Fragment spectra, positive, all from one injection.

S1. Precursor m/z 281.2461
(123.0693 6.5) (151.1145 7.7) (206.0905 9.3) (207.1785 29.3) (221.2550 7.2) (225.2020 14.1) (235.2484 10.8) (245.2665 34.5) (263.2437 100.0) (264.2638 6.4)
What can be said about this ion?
Ion formula C18H33O2+; adduct and structure open. This scan alone may not settle the call. Much of the strong signal is not assigned to this ion. Observed at 886 s.

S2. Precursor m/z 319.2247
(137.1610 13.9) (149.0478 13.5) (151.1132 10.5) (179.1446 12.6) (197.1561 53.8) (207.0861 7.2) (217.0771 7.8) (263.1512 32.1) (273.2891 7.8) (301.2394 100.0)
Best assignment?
Ion formula probably C20H31O3+. Much of the strong signal is not assigned to this ion. Observed at 894 s.

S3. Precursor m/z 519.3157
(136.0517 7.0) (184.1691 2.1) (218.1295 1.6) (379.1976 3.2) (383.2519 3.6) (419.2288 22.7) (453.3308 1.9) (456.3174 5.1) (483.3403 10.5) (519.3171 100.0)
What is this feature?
Losses from the precursor: HCl to 483.3403. Observed at 898 s.

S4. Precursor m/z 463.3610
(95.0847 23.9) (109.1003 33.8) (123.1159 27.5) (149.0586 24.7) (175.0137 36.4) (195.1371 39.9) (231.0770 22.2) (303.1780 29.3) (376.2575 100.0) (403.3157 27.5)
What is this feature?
By mass alone: 123.1159 C9H15+, 109.1003 C8H13+, 95.0847 C7H11+. Observed at 903 s.

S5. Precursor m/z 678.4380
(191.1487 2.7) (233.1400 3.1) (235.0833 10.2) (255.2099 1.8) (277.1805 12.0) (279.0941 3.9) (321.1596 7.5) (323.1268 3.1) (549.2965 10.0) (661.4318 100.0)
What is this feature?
Ion formula C34H64NO12+; adduct and structure open. This scan alone may not settle the call. Much of the strong signal is not assigned to this ion. Observed at 908 s.

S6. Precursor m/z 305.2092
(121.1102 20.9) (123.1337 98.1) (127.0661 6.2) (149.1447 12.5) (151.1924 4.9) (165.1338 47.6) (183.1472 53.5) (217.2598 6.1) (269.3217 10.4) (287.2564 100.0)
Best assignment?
Ion formula C19H29O3+; adduct and structure open. This scan alone may not settle the call. Much of the strong signal is not assigned to this ion. Observed at 910 s.

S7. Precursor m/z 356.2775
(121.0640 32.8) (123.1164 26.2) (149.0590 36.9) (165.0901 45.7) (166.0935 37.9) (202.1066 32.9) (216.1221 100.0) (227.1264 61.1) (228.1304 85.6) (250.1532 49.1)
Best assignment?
Ion formula probably C20H38NO4+. This scan alone may not settle the call. Confidence 0.84. Observed at 913 s.
Annotated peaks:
- m/z 121.0640 C8H9O+
- m/z 123.1164 C9H15+
- m/z 149.0590 C9H9O2+
- m/z 165.0901 C10H13O2+ (loss of C10H25NO2)
- m/z 202.1066 C9H16NO4+ (loss of C11H22)
- m/z 216.1221 C10H18NO4+ (loss of C10H20)
- m/z 227.1264 C12H19O4+ (loss of C8H19N)

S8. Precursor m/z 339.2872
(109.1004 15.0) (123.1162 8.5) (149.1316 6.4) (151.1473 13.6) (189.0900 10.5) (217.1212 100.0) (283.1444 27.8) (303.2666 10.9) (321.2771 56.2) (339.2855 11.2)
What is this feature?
Ion formula probably C21H39O3+. Much of the strong signal is not assigned to this ion. Observed at 921 s.

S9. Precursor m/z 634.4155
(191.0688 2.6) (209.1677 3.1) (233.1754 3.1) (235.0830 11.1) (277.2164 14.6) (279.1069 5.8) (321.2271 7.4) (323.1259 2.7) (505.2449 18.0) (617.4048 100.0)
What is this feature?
Ion formula probably C32H60NO11+. This scan alone may not settle the call. Much of the strong signal is not assigned to this ion. Observed at 924 s.

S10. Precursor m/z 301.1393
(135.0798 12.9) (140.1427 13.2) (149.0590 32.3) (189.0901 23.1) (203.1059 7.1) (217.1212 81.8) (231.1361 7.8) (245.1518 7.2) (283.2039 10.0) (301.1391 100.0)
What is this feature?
Ion formula probably C16H22NaO4+. The call may need more than this one scan. Confidence 0.74. Observed at 924 s.
Structure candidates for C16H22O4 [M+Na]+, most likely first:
- 0.14 Diisobutyl phthalate, CC(C)COC(=O)c1ccccc1C(=O)OCC(C)C
- 0.05 Dibutyl terephthalate, CCCCOC(=O)c1ccc(C(=O)OCCCC)cc1
- 0.81 none of these
Annotated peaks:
- m/z 135.0798 C9H11O+ (loss of C7H11NaO3)
- m/z 149.0590 C9H9O2+ (loss of C7H13NaO2)
- m/z 189.0901 C12H13O2+ (loss of C4H9NaO2)
- m/z 203.1059 C13H15O2+ (loss of C3H7NaO2)
- m/z 217.1212 C14H17O2+ (loss of C2H5NaO2)
- m/z 231.1361 C15H19O2+ (loss of CH3NaO2)
- m/z 301.1391 precursor

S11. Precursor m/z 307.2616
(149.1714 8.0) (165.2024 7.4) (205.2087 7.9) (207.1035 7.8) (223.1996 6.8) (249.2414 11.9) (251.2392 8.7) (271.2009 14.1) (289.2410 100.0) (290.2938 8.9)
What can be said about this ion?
Ion formula C20H35O2+; adduct and structure open. This scan alone may not settle the call. Much of the strong signal is not assigned to this ion. Observed at 933 s.

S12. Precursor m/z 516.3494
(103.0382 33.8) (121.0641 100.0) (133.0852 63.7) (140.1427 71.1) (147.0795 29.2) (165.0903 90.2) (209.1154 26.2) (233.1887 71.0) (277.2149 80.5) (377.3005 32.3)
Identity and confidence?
Tentative formulas, best first: C27H50NO8+ (score 0.74, explains 87%). Assuming C27H50NO8+: fragment formulas: 277.2149 C18H29O2+, 233.1887 C16H25O+, 209.1154 C12H17O3+, 165.0903 C10H13O2+, 147.0795 C10H11O+, 121.0641 C8H9O+, 103.0382 C4H7O3+. Observed at 933 s.

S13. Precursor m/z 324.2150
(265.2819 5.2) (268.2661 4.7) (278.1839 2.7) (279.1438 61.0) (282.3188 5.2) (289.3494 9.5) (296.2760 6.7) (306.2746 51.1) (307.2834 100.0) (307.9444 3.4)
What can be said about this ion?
Ion formula probably C18H30NO4+. Much of the strong signal is not assigned to this ion. Observed at 943 s.

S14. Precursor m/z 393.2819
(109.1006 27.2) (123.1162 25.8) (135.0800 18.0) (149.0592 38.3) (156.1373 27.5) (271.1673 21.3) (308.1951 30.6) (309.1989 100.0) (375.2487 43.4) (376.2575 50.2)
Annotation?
By mass alone: 156.1373 C9H18NO+, 135.0800 C9H11O+, 123.1162 C9H15+, 109.1006 C8H13+. Observed at 943 s.

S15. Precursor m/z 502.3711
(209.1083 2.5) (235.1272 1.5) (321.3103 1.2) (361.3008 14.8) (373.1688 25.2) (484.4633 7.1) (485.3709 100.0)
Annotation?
Ion formula C27H52NO7+; adduct and structure open. This scan alone may not settle the call. Observed at 949 s.

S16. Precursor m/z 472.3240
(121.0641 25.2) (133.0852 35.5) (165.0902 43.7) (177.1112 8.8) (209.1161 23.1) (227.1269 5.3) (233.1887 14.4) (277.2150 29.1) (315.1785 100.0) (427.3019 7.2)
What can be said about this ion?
Likely formula C25H42O7 ([M+NH4]+, ion C25H46NO7+). Likely class: Benzene and substituted derivatives. Confidence 0.90. Observed at 954 s.
Structure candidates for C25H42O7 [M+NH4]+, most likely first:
- 0.19 CC(C)(C)CC(C)(C)c1ccc(OCCOCCOCCOCCOCCOC=O)cc1 (in silico)
- 0.03 CCCCCCCCOCCOCCOCCOCCOCCOc1ccc(C=O)cc1
- 0.78 none of these
Annotated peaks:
- m/z 121.0641 C8H9O+
- m/z 165.0902 C10H13O2+
- m/z 209.1161 C12H17O3+
- m/z 227.1269 C12H19O4+
- m/z 233.1887 C16H25O+
- m/z 277.2150 C18H29O2+ (loss of C7H17NO5)
- m/z 315.1785 C16H27O6+ (loss of C9H19NO)
- m/z 427.3019 C24H43O6+ (loss of CH3NO)

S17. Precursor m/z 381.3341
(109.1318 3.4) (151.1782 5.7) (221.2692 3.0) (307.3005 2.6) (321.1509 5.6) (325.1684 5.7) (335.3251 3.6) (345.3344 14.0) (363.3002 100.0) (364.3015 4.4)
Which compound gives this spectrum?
Ion formula C24H45O3+; adduct and structure open. This scan alone may not settle the call. Much of the strong signal is not assigned to this ion. Observed at 957 s.

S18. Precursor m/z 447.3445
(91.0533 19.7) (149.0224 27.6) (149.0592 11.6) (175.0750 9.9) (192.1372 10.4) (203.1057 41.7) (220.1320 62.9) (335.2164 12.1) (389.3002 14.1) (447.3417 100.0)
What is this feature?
By mass alone: 91.0533 C7H7+. Commonly read as 91.0533 (benzyl or tropylium), though other structures fit. Observed at 960 s.

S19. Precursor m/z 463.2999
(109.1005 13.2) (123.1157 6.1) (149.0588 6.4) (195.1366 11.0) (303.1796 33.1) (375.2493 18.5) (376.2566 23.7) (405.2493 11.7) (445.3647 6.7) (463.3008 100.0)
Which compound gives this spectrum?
Likely formula C25H44O6 ([M+Na]+, ion C25H44NaO6+). Likely class: Benzene and substituted derivatives. This ion alone may not settle the call. Confidence 0.89. Observed at 963 s.
Annotated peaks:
- m/z 109.1005 C8H13+
- m/z 123.1157 C9H15+
- m/z 149.0588 C9H9O2+
- m/z 195.1366 C12H19O2+
- m/z 303.1796 C15H27O6+ (loss of C10H17Na)
- m/z 375.2493 C21H36NaO4+ (loss of C4H8O2)
- m/z 463.3008 precursor

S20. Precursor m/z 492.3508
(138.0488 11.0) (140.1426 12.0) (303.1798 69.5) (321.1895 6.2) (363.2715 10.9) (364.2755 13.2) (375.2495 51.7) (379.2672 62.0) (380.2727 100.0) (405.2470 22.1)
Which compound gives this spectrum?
By mass alone: 140.1426 C9H18N+. Observed at 965 s.

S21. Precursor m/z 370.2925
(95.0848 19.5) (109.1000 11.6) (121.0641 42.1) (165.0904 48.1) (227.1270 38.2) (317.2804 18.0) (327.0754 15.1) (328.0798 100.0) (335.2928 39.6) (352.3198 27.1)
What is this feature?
Ion formula probably C21H40NO4+. The call may need more than this one scan. Observed at 969 s.

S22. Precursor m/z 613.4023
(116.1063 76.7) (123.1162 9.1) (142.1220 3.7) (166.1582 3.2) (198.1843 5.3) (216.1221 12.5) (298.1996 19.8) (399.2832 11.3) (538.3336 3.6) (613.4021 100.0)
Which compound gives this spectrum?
Likely formula C32H56N2O9 ([M+H]+, ion C32H57N2O9+). Confidence 0.76. Observed at 973 s.
Annotated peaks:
- m/z 116.1063 C6H14NO+
- m/z 123.1162 C9H15+
- m/z 142.1220 C8H16NO+
- m/z 166.1582 C11H20N+
- m/z 198.1843 C12H24NO+
- m/z 216.1221 C10H18NO4+
- m/z 298.1996 C16H28NO4+
- m/z 399.2832 C21H39N2O5+
- m/z 538.3336 C29H48NO8+ (loss of C3H9NO)
- m/z 613.4021 precursor

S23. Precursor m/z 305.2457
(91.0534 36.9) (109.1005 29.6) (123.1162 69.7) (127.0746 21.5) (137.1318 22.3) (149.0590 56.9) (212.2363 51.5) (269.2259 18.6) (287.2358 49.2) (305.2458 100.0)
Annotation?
Likely formula C20H32O2 ([M+H]+, ion C20H33O2+). Confidence 0.82. Observed at 975 s.
Annotated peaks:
- m/z 91.0534 C7H7+
- m/z 109.1005 C8H13+ (loss of C12H20O2)
- m/z 123.1162 C9H15+ (loss of C11H18O2)
- m/z 127.0746 C7H11O2+ (loss of C13H22)
- m/z 137.1318 C10H17+ (loss of C10H16O2)
- m/z 149.0590 C9H9O2+ (loss of C11H24)
- m/z 269.2259 C20H29+ (loss of 2 H2O)
- m/z 287.2358 C20H31O+ (loss of H2O)
- m/z 305.2458 precursor

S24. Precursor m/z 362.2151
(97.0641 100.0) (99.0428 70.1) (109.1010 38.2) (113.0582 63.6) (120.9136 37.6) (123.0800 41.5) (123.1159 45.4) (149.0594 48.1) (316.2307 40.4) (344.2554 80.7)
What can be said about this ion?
Ion formula probably C17H32NO7+. Confidence 0.57. Observed at 980 s.
Structure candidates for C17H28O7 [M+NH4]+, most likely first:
- 0.16 Monic acid A, CC(=CC(=O)O)CC1OCC(CC2OC2C(C)C(C)O)C(O)C1O
- 0.09 [6-oxo-6-(2-prop-2-enoyloxyethoxy)hexyl] 6-hydroxyhexanoate, C=CC(=O)OCCOC(=O)CCCCCOC(=O)CCCCCO
- 0.75 none of these
Annotated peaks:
- m/z 97.0641 C6H9O+
- m/z 99.0428 C5H7O2+
- m/z 109.1010 C8H13+
- m/z 113.0582 C6H9O2+
- m/z 123.0800 C8H11O+
- m/z 123.1159 C9H15+
- m/z 149.0594 C9H9O2+

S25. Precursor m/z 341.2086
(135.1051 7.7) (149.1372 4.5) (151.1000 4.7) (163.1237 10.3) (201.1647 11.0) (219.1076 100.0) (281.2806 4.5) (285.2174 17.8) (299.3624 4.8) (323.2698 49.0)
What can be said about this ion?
Ion formula C22H29O3+; adduct and structure open. This scan alone may not settle the call. Much of the strong signal is not assigned to this ion. Observed at 987 s.

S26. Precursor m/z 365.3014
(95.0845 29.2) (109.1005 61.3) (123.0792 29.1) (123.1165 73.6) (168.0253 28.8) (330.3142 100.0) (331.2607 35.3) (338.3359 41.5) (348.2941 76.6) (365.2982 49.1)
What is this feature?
By mass alone: 123.1165 C9H15+, 109.1005 C8H13+, 95.0845 C7H11+. Observed at 994 s.

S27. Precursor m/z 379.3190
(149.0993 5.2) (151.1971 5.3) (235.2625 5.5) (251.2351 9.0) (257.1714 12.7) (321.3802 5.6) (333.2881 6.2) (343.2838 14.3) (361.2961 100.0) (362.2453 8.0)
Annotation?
Ion formula C24H43O3+; adduct and structure open. This scan alone may not settle the call. Much of the strong signal is not assigned to this ion. Observed at 1000 s.

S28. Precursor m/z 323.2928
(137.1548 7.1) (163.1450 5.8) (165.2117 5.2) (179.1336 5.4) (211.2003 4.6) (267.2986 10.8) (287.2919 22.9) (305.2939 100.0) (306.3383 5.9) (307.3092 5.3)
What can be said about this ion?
Ion formula C21H39O2+; adduct and structure open. This scan alone may not settle the call. Much of the strong signal is not assigned to this ion. Observed at 1017 s.

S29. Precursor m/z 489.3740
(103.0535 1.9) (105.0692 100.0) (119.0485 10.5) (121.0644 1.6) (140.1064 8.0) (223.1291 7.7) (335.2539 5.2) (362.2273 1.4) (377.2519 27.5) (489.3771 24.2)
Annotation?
By mass alone: 140.1064 C8H14NO+, 105.0692 C8H9+. Observed at 1019 s.

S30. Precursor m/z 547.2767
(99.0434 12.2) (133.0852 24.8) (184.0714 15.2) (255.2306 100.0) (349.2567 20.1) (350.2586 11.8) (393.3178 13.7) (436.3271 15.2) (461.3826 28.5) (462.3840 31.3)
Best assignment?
By mass alone: 133.0852 C6H13O3+, 99.0434 C5H7O2+. Commonly read as 133.0852 (polyethylene glycol unit), though other structures fit. Observed at 1026 s.

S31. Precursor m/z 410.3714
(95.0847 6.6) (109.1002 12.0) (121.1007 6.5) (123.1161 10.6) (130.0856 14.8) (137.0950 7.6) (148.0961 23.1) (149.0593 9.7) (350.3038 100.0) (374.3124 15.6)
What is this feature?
Tentative formulas, best first: C24H48N3O2+ (score 0.10, explains 62%). By mass alone: 148.0961 C6H14NO3+, 130.0856 C6H12NO2+, 123.1161 C9H15+, 121.1007 C9H13+, 109.1002 C8H13+, 95.0847 C7H11+. Observed at 1027 s.

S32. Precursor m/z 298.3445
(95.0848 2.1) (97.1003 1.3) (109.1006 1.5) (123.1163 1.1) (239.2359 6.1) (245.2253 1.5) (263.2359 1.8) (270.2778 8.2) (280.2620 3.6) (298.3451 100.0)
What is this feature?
Ion formula C20H44N+; adduct and structure open. Observed at 1028 s.

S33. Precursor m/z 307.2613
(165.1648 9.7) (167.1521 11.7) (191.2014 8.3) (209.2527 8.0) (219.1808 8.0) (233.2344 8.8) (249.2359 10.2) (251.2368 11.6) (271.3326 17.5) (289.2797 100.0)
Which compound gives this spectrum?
Ion formula C20H35O2+; adduct and structure open. This scan alone may not settle the call. Much of the strong signal is not assigned to this ion. Observed at 1036 s.

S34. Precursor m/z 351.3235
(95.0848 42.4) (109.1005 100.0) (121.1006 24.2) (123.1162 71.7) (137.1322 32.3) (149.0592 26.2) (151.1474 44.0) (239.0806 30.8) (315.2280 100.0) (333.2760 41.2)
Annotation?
Likely formula C23H42O2 ([M+H]+, ion C23H43O2+). Confidence 0.80. Observed at 1037 s.
Annotated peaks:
- m/z 95.0848 C7H11+
- m/z 109.1005 C8H13+
- m/z 121.1006 C9H13+
- m/z 123.1162 C9H15+
- m/z 137.1322 C10H17+
- m/z 151.1474 C11H19+

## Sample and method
Source: Homo sapiens
Instrument: LTQ Orbitrap Velos
Time: 48 h
Treatment: icMERS-CoV infection
Extract: MPLEx chloroform phase (lipids)
Method: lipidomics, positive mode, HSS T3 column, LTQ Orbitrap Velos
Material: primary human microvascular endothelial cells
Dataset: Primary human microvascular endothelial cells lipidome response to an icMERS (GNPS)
